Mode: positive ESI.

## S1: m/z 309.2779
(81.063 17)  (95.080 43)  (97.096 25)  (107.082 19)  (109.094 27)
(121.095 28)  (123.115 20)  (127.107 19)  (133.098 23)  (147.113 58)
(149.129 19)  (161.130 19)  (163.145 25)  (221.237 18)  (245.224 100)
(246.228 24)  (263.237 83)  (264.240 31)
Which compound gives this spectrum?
A weak lead: FA 18:2 ethyl ester, C20H36O2, [M+H]+. Some main peaks are unassigned, so the spectrum may be mixed. Elutes at 317 s.

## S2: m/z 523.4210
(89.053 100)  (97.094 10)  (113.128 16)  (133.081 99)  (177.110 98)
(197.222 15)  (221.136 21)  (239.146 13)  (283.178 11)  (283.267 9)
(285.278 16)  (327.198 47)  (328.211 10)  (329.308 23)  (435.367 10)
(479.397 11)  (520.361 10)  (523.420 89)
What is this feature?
Tentative composition C28H59O8+. A better scan would help confirm this. Elutes at 318 s.

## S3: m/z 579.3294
(180.987 37)[C4H6O6P+]  (216.988 7)[C7H6O6P+]  (219.003 7)[C7H8O6P+]  (234.999 21)[C7H8O7P+]  (237.051 17)[C8H14O6P+]
(244.984 10)[C8H6O7P+]  (262.994 100)  (263.997 8)  (319.056 31)  (349.179 8)[C16H30O6P+]
(375.119 18)  (393.132 19)[C16H26O9P+]  (449.193 55)[C20H34O9P+]  (450.198 13)  (505.257 33)[C24H42O9P+ (C4H10O lost)]
(506.257 7)  (523.265 20)[C24H44O10P+ (C4H8 lost)]  (579.329 57)[C28H52O10P+ precursor]
Identity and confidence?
Tentative composition C28H52O10P+. (p = 0.67). Elutes at 320 s.

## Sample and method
Source: Homo sapiens
Mass spectrometer: maXis
Sample metadata: material: skin; clinical group: healthy
Project: DrugMetabolism
